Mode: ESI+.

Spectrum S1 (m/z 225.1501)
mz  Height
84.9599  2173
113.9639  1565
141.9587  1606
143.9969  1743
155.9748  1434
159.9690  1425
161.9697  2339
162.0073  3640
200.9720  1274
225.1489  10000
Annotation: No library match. No formula scored well. Observed at 3.3 min.

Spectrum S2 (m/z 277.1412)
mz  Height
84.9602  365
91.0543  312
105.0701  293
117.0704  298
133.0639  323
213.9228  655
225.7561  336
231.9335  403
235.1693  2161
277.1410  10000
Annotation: The ion is C14H22NaO4+. Another ion of the same compound would help confirm this. Observed at 3.3 min.

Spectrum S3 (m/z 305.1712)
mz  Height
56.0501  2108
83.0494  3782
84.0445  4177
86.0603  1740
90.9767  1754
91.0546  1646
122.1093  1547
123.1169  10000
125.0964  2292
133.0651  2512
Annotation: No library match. Tentative formulas, best first: C13H25N2O6+ 0.55. The first would be C13H24N2O6 as [M+H]+. Small ions: 125.0964 C8H13O+, 123.1169 C9H15+, 84.0445 C4H6NO+, 83.0494 C5H7O+, 56.0501 C3H6N+. Observed at 3.2 min.

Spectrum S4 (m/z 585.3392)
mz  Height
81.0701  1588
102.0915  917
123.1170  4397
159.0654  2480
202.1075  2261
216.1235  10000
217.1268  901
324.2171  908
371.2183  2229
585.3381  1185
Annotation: Ion formula probably C29H49N2O10+. Observed at 3.3 min.

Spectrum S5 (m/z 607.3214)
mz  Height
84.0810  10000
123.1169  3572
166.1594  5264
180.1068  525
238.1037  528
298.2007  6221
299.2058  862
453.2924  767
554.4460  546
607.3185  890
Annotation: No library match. No formula scored well. Small ions: 166.1594 C11H20N+, 123.1169 C9H15+, 84.0810 C5H10N+. Observed at 3.3 min.

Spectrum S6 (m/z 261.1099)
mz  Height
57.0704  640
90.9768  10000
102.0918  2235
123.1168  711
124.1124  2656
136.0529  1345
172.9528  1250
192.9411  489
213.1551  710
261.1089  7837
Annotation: The ion is C13H18NaO4+. Another ion of the same compound would help confirm this. Much of the strong signal is not assigned to this ion. Observed at 3.3 min.

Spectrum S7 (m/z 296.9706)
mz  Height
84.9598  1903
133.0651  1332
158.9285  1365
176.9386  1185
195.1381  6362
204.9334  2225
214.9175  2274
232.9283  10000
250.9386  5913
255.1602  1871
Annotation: Reads as inorganic or metal-containing ion. Observed at 3.3 min.

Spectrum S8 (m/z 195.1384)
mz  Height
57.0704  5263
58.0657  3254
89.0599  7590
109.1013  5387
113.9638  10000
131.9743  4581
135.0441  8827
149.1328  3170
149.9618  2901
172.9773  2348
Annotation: Ion C12H19O2+, likely [M+H]+ of C12H18O2; structure open. Observed at 3.2 min.

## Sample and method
Mass spectrometer: Q Exactive
Method: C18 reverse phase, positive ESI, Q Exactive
Run type: blank
Keywords: SEED, untargeted metabolomics, fecal
Accession: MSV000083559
